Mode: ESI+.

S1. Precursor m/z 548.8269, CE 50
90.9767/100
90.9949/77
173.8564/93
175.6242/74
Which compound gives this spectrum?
Reads as inorganic or metal-containing ion. A better scan would help confirm this. Observed at 8.6 min.

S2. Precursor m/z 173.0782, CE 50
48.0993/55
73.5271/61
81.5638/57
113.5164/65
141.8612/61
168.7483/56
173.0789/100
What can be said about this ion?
Ion formula C6H14NaO4+; adduct and structure open. This ion alone may not settle the call. Much of the strong signal is not assigned to this ion. Observed at 8.6 min.

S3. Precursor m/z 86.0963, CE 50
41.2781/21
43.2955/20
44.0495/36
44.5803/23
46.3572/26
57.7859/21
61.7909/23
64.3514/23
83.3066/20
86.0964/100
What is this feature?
Ion formula C5H12N+; adduct and structure open. A better scan would help confirm this. Observed at 8.6 min.

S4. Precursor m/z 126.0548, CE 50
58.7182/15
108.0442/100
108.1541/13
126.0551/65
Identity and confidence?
C6H8NO2+; most likely C6H7NO2 as [M+H]+. No structure assigned. A better scan would help confirm this. Observed at 8.7 min.
Peak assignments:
  m/z 126.0551 precursor
  m/z 108.0442 C6H6NO+ loss of H2O

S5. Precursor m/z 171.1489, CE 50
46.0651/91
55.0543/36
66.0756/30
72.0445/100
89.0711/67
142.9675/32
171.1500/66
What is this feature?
[M+H]+ of C9H18N2O, probably 3-Cyclohexyl-1,1-dimethylurea, CN(C)C(=O)NC1CCCCC1. Likely class: Organic carbonic acids and derivatives. Observed at 8.6 min.
Ranked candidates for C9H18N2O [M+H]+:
  3-Cyclohexyl-1,1-dimethylurea, CN(C)C(=O)NC1CCCCC1 90%
  not listed 10%
Peak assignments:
  m/z 171.1500 precursor
  m/z 89.0711 C3H9N2O+ loss of C6H10
  m/z 72.0445 C3H6NO+ loss of C6H13N
  m/z 55.0543 C4H7+
  m/z 46.0651 C2H8N+

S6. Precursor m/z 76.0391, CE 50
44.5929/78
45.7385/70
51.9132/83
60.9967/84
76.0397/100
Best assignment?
Ion formula probably C2H6NO2+. A better scan would help confirm this. Much of the strong signal is not assigned to this ion. Observed at 8.6 min.

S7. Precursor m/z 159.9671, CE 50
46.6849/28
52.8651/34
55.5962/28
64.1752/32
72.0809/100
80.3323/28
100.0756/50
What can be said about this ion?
Reads as inorganic or metal-containing ion. A better scan would help confirm this. The spectrum may be mixed. Observed at 8.6 min.

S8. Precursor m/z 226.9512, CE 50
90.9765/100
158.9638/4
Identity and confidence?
Reads as salt cluster ion (C3H3O6Na4+). Observed at 8.6 min.

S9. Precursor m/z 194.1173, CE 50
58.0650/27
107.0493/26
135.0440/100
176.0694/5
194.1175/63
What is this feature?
Tentatively (4-carboxyphenyl)methyl-trimethylazanium, C[N+](C)(C)Cc1ccc(C(=O)O)cc1 (C11H16NO2, [M]+). Observed at 8.6 min.
Ranked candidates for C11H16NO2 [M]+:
  (4-carboxyphenyl)methyl-trimethylazanium, C[N+](C)(C)Cc1ccc(C(=O)O)cc1 58%
  (3-carboxyphenyl)methyl-trimethylazanium, C[N+](C)(C)Cc1cccc(C(=O)O)c1 6%
  not listed 36%
Peak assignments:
  m/z 194.1175 precursor
  m/z 135.0440 C8H7O2+ loss of C3H9N
  m/z 107.0493 C7H7O+ loss of C4H9NO
  m/z 58.0650 C3H8N+

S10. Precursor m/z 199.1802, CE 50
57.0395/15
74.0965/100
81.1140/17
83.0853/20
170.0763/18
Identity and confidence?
C11H23N2O+; most likely C11H22N2O as [M+H]+. No structure assigned. Observed at 8.7 min.
Ranked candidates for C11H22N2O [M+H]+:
  1-butyl-3-cyclohexylurea, CCCCNC(=O)NC1CCCCC1 28%
  1-cyclohexyl-3-(2-methylpropyl)urea, CC(C)CNC(=O)NC1CCCCC1 4%
  not listed 68%
Peak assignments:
  m/z 83.0853 C6H11+
  m/z 74.0965 C4H12N+

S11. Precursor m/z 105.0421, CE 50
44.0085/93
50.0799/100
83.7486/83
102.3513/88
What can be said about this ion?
Ion formula probably C4H6N2Na+. This ion alone may not settle the call. Much of the strong signal is not assigned to this ion. Observed at 8.6 min.

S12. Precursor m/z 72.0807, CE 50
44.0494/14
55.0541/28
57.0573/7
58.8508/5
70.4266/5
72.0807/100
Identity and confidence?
C4H10N+; most likely C4H9N as [M+H]+. No structure assigned. Observed at 8.6 min.
Ranked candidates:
  Pyrrolidine, C1CCNC1 as [M+H]+ 21%
  1-amino-2-methylpropan-2-ol, CC(C)(O)CN as [M+H-H2O]+ 5%
  not listed 74%
Peak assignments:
  m/z 72.0807 precursor
  m/z 55.0541 C4H7+ loss of NH3
  m/z 44.0494 C2H6N+ loss of C2H4

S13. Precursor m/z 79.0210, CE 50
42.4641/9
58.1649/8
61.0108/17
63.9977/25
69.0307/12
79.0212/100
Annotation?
C2H7OS+; most likely C2H6OS as [M+H]+. No structure assigned. Observed at 8.7 min.
Ranked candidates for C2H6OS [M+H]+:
  Dimethyl sulfoxide, C[S+](C)[O-] 37%
  1-sulfanylethanol, CC(O)S 10%
  2-Mercaptoethanol, OCCS 9%
  not listed 44%
Peak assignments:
  m/z 79.0212 precursor
  m/z 61.0108 C2H5S+ loss of H2O

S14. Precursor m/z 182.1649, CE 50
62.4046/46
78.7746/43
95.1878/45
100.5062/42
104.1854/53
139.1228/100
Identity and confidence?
Ion formula C10H20N3+; adduct and structure open. A better scan would help confirm this. Much of the strong signal is not assigned to this ion. The spectrum may be mixed. Observed at 8.6 min.

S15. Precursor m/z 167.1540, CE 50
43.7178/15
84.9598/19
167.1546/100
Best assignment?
Ion formula probably C10H19N2+. A better scan would help confirm this. Observed at 8.7 min.

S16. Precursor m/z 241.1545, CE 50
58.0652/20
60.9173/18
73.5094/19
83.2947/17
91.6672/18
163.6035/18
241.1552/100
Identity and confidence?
Ion formula C12H21N2O3+; adduct and structure open. A better scan would help confirm this. Observed at 8.6 min.

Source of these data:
Source: Homo sapiens (uninfected)
MS platform: Thermo Orbitrap Exploris 240
Sample: material: red blood cells; time: 8 h; treatment: vehicle (DMSO); health: uninfected; chromatography: HILIC; Atlantis Premier BEH Z-HILIC (100 x 2.1mm, 1.7um)
Title: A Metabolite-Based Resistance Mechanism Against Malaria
